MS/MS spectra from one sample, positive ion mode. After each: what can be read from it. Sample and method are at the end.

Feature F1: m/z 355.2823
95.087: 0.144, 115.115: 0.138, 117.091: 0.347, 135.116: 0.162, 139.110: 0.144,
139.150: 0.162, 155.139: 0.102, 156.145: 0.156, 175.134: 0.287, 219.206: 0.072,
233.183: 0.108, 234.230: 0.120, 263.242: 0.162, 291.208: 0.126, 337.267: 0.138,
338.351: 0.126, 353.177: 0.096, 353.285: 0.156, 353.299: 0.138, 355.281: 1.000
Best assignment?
The ion is C21H39O4+. A better scan would help confirm this. tR 424 s.

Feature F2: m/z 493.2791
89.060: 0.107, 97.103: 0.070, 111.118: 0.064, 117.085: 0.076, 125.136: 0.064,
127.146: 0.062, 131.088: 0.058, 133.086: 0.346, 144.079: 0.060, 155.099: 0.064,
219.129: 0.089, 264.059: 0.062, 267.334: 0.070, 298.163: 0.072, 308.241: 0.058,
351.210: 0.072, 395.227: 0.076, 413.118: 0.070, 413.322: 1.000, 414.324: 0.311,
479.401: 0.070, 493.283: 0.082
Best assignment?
[M+Na]+ of C22H46O8S; a weak lead is CCCCCCCCCCCCCCOCCOCCOCCOCCOS(=O)(=O)O or something close to it. Likely class: Organic sulfuric acids and derivatives. Another ion of the same compound would help confirm this. Confidence 0.61. tR 426 s.
Fragment ions: 89.060: C4H9O2+ | 97.103: C7H13+ | 111.118: C8H15+ | 127.146: C9H19+ | 131.088: C7H15S+ | 133.086: C6H13O3+ | 413.322: C22H46NaO5+ (loss of SO3) | 493.283: precursor

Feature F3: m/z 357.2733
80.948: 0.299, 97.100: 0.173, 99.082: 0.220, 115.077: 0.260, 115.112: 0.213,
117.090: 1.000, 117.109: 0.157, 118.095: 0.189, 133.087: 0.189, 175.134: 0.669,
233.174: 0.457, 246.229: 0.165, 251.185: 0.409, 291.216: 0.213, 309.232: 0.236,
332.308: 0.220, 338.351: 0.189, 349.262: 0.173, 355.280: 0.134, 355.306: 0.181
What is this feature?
Fragments with one fitting formula: 97.100 C7H13+. Candidate ion formulas, none certain: C19H37N2O4+ (score 0.26, explains 66%). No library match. tR 427 s.

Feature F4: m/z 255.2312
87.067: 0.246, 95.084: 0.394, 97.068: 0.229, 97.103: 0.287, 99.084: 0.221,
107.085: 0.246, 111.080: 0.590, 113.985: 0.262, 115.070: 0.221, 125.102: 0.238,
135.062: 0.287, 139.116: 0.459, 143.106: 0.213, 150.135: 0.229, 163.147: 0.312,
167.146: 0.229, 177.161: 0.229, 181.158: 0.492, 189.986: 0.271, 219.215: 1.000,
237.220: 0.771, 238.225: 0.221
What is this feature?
The ion is C16H31O2+. Much of the strong signal is not assigned to this ion. tR 433 s.

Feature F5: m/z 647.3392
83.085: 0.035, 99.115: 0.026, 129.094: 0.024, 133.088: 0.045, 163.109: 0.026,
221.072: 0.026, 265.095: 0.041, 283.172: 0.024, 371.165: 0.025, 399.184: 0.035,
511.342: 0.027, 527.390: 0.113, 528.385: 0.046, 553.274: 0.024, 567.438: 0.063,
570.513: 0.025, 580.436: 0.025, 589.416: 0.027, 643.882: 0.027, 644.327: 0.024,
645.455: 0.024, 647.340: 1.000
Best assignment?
Fragments with one fitting formula: 99.115 C7H15+, 83.085 C6H11+. Formula: undetermined. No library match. tR 435 s.

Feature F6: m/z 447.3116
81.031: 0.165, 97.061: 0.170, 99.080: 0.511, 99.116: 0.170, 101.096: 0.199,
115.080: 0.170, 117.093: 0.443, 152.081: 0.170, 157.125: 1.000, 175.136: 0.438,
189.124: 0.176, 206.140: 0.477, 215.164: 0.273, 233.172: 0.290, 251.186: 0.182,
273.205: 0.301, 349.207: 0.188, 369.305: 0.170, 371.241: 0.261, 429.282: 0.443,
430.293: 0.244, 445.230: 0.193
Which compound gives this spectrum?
Fragments with one fitting formula: 117.093 C6H13O2+, 99.116 C7H15+. Formula: undetermined. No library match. tR 436 s.

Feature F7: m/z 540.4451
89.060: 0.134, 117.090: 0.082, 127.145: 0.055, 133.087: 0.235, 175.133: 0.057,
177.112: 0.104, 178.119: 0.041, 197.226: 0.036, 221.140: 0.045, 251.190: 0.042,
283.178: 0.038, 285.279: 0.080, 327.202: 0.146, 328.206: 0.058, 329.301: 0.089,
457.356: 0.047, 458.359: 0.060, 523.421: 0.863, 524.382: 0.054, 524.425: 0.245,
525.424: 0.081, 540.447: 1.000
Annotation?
[M+NH4]+ of C28H58O8; a weak lead is CCCCCCCCCCCCCCOCCOCCOCCOCCOCCOCCOCCO or something close to it. Confidence 0.61. tR 439 s.
Chance of each structure for C28H58O8 [M+NH4]+: CCCCCCCCCCCCCCOCCOCCOCCOCCOCCOCCOCCO (61%) | something else (39%)
Fragment ions: 117.090: C6H13O2+ | 175.133: C9H19O3+ | 197.226: C14H29+ | 285.279: C18H37O2+ | 327.202: C14H31O8+ | 523.421: C28H59O8+ (loss of NH3) | 540.447: precursor

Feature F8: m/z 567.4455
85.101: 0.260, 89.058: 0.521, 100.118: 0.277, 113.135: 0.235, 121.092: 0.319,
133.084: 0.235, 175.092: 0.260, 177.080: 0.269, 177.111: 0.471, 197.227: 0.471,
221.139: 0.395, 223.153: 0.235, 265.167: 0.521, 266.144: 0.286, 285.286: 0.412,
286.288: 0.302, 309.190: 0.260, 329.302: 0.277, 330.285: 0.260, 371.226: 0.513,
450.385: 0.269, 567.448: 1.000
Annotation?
Likely formula C30H62O9 ([M+H]+, ion C30H63O9+). Confidence 0.74. tR 439 s.
Chance of each structure for C30H62O9 [M+H]+: CCCCCCCCCCCCCCOCCOCCOCCOCCOCCOCCOCCOCCO (45%) | CC(C)(C)OCCCCCCCCCCCCOCCOCCOCCOCCOCCOCCOCCO (12%) | something else (43%)
Fragment ions: 85.101: C6H13+ | 89.058: C4H9O2+ | 133.084: C6H13O3+ | 177.111: C8H17O4+ | 197.227: C14H29+ | 221.139: C10H21O5+ | 223.153: C10H23O5+ | 265.167: C12H25O6+ | 309.190: C14H29O7+ | 329.302: C20H41O3+ | 371.226: C16H35O9+ (loss of C14H28) | 567.448: precursor

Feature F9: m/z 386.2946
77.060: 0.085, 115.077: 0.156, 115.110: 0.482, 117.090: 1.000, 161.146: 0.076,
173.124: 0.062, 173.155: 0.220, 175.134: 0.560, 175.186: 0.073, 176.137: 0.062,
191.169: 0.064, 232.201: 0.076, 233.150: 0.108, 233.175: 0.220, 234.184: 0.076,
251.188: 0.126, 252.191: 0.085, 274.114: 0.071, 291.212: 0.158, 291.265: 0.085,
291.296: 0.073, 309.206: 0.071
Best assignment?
Fragments with one fitting formula: 77.060 C3H9O2+. Formula: undetermined. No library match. tR 440 s.

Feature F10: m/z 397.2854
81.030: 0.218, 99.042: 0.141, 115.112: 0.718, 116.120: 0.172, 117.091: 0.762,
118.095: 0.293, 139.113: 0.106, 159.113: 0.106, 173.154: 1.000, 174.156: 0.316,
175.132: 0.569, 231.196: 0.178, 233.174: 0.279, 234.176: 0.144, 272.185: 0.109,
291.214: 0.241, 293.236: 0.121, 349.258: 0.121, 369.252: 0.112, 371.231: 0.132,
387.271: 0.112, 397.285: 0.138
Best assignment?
Precursor loses C2H4 to 369.252. Fragments with one fitting formula: 116.120 C5H14N3+. Formula: undetermined. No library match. tR 441 s.

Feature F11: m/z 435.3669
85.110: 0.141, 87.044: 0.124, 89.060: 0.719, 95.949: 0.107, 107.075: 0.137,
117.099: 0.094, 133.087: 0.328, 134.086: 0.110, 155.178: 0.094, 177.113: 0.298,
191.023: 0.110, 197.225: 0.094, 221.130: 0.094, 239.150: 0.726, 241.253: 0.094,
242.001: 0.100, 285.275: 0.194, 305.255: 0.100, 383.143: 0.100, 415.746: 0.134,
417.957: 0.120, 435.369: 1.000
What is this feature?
Likely formula C24H50O6 ([M+H]+, ion C24H51O6+). Confidence 0.78. tR 442 s.
Chance of each structure for C24H50O6 [M+H]+: CCCCCCCCCCCCCCOCCOCCOCCOCCOCCO (37%) | CCCCCCCOCCOCCOCCOCCOCCOCCCCCCC (17%) | CCCCCCCCOCCOCCOCCOCCOCCOCCCCCC (7%) | CCCCCCCCCCOCCOCCOCCOCCOCCOCCCC (6%) | something else (33%)
Fragment ions: 87.044: C4H7O2+ | 155.178: C11H23+ | 197.225: C14H29+ | 239.150: C10H23O6+ (loss of C14H28) | 241.253: C16H33O+ (loss of C8H18O5) | 435.369: precursor

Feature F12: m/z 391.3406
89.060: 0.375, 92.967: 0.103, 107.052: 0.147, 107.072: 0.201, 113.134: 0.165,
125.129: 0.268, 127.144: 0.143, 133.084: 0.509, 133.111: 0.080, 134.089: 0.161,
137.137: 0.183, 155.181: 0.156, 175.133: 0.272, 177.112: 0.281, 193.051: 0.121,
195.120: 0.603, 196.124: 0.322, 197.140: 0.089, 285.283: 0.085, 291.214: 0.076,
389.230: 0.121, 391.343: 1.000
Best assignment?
Ion formula probably C22H47O5+. A better scan would help confirm this. tR 443 s.

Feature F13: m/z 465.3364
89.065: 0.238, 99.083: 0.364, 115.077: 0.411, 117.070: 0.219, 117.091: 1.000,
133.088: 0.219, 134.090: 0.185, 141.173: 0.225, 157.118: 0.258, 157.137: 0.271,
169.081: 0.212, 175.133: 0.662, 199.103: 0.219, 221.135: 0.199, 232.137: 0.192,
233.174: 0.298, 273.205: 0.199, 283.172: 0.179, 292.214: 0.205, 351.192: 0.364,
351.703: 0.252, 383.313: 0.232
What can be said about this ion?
Ion formula probably C24H49O8+. A better scan would help confirm this. tR 449 s.

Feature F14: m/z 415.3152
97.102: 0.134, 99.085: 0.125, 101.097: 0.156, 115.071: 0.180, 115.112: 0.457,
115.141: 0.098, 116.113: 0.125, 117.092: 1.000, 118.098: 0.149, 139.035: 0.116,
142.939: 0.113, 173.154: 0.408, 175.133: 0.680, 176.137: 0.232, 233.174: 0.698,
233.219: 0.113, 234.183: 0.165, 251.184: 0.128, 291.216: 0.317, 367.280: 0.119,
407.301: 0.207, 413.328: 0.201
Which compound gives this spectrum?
Fragments with one fitting formula: 118.098 C4H12N3O+, 97.102 C7H13+. Candidate ion formulas, none certain: C22H43N2O5+ (score 0.20, explains 71%). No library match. tR 451 s.

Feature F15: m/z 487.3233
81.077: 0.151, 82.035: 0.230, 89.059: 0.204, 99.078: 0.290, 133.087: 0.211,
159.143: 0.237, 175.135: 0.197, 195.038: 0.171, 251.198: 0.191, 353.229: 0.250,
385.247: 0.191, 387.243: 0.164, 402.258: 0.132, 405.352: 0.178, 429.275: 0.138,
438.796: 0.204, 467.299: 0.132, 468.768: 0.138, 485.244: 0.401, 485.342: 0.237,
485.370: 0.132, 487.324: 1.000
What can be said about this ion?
Ion formula probably C24H48NaO8+. Another ion of the same compound would help confirm this. tR 452 s.

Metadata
Instrument: maXis
Preparation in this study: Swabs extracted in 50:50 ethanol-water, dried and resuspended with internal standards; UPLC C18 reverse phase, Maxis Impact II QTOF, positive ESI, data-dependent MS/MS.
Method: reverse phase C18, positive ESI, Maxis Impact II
Run type: pooled QC
Project: Lululemon clothes study
